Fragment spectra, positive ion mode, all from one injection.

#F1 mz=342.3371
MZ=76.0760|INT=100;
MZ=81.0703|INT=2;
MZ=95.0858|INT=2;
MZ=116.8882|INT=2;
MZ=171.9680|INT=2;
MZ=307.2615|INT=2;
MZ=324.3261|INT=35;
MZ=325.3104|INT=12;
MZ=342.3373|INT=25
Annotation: [M+H]+ of C21H43NO2; a weak lead is N-(2-hydroxypropyl)octadecanamide, CCCCCCCCCCCCCCCCCC(=O)NCC(C)O or something close to it. Class: Fatty Acyls. It comes off at 5.8 min.
Possible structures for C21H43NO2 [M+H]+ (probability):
- N-(2-hydroxypropyl)octadecanamide, CCCCCCCCCCCCCCCCCC(=O)NCC(C)O (0.58)
- something else (0.42)
Peak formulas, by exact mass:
- m/z 342.3373 precursor
- m/z 325.3104 C21H41O2+ loss of NH3
- m/z 324.3261 C21H42NO+ loss of H2O
- m/z 76.0760 C3H10NO+

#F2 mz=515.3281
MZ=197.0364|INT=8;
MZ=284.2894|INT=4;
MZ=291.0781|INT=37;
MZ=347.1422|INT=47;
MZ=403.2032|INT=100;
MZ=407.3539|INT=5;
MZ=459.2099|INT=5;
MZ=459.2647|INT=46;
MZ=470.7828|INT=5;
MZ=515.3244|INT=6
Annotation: Ion C31H48O4P+, likely [M+H]+ of C31H47O4P; structure open. It comes off at 5.9 min.
Peak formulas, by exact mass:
- m/z 515.3244 precursor
- m/z 459.2647 C27H40O4P+ loss of C4H8
- m/z 403.2032 C23H32O4P+
- m/z 347.1422 C19H24O4P+
- m/z 291.0781 C15H16O4P+
- m/z 197.0364 C9H10O3P+

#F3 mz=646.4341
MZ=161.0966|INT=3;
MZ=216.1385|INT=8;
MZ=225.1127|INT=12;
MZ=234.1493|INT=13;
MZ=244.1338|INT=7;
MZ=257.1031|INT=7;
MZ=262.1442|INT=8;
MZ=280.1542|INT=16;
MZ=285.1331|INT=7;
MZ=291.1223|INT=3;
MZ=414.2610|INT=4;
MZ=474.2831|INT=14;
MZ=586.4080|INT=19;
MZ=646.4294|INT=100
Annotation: Tentative composition C35H61NNaO8+. A better scan would help confirm this. It comes off at 5.9 min.
Peak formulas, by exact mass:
- m/z 646.4294 precursor
- m/z 586.4080 C33H57NNaO6+ loss of C2H4O2
- m/z 474.2831 C25H41NNaO6+
- m/z 414.2610 C23H37NNaO4+
- m/z 285.1331 C14H21O6+
- m/z 280.1542 C15H22NO4+
- m/z 262.1442 C15H20NO3+
- m/z 257.1031 C12H17O6+
- m/z 244.1338 C15H18NO2+
- m/z 234.1493 C14H20NO2+
- m/z 225.1127 C12H17O4+
- m/z 216.1385 C14H18NO+
- m/z 161.0966 C11H13O+

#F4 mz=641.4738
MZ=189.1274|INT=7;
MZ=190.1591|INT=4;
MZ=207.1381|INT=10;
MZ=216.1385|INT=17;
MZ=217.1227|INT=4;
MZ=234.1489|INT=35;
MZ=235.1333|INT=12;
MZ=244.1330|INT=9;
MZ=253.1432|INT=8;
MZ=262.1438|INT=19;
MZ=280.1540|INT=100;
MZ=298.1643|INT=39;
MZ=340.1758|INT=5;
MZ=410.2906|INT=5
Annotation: Tentative composition C35H65N2O8+. It comes off at 5.9 min.
Peak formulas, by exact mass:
- m/z 410.2906 C23H40NO5+
- m/z 340.1758 C17H26NO6+
- m/z 298.1643 C15H24NO5+
- m/z 280.1540 C15H22NO4+
- m/z 262.1438 C15H20NO3+
- m/z 253.1432 C14H21O4+
- m/z 244.1330 C15H18NO2+
- m/z 235.1333 C14H19O3+
- m/z 234.1489 C14H20NO2+
- m/z 217.1227 C14H17O2+
- m/z 216.1385 C14H18NO+
- m/z 207.1381 C13H19O2+
- m/z 190.1591 C13H20N+
- m/z 189.1274 C13H17O+

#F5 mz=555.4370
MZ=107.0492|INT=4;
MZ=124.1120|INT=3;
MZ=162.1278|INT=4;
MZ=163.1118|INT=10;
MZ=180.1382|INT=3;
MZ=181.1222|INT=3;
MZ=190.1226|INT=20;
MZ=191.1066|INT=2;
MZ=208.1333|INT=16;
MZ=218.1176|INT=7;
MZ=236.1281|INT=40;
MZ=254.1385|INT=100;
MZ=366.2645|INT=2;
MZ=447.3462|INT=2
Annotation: Tentative composition C31H59N2O6+. It comes off at 5.9 min.
Peak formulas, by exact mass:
- m/z 254.1385 C13H20NO4+
- m/z 236.1281 C13H18NO3+
- m/z 218.1176 C13H16NO2+
- m/z 208.1333 C12H18NO2+
- m/z 190.1226 C12H16NO+
- m/z 163.1118 C11H15O+
- m/z 107.0492 C7H7O+

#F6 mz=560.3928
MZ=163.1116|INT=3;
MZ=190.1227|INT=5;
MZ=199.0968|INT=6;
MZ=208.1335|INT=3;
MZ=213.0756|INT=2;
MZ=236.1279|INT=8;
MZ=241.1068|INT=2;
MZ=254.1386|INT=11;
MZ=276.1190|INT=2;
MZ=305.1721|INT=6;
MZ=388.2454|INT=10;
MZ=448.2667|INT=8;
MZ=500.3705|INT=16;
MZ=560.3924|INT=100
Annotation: Neutral losses: C2H4O2 to 500.3705. No confident formula. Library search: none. It comes off at 5.9 min.

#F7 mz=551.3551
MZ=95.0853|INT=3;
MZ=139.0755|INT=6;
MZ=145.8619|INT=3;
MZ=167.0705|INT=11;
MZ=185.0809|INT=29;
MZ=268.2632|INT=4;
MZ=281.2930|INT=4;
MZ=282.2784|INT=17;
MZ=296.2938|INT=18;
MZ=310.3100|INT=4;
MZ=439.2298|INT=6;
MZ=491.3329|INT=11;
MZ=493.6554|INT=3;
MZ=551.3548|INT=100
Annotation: Ion C29H52NaO8+, likely [M+Na]+ of C29H52O8; structure open. A better scan would help confirm this. It comes off at 5.8 min.
Peak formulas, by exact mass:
- m/z 551.3548 precursor
- m/z 491.3329 C27H48NaO6+ loss of C2H4O2
- m/z 439.2298 C21H36NaO8+
- m/z 185.0809 C9H13O4+
- m/z 167.0705 C9H11O3+
- m/z 139.0755 C8H11O2+
- m/z 95.0853 C7H11+

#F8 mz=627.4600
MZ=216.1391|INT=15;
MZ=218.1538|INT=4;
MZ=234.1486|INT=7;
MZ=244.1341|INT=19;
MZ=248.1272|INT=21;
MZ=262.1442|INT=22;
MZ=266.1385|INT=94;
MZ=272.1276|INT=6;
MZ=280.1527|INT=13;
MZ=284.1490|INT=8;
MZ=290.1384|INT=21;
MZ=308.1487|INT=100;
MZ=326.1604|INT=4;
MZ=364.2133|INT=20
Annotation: Tentative composition C37H64NaO6+. Another ion of the same compound would help confirm this. Some main peaks are unassigned, so the spectrum may be mixed. It comes off at 5.8 min.

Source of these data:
MS platform: Q-Exactive
Run type: blank
Dataset: Corn Time Laps II
Tags: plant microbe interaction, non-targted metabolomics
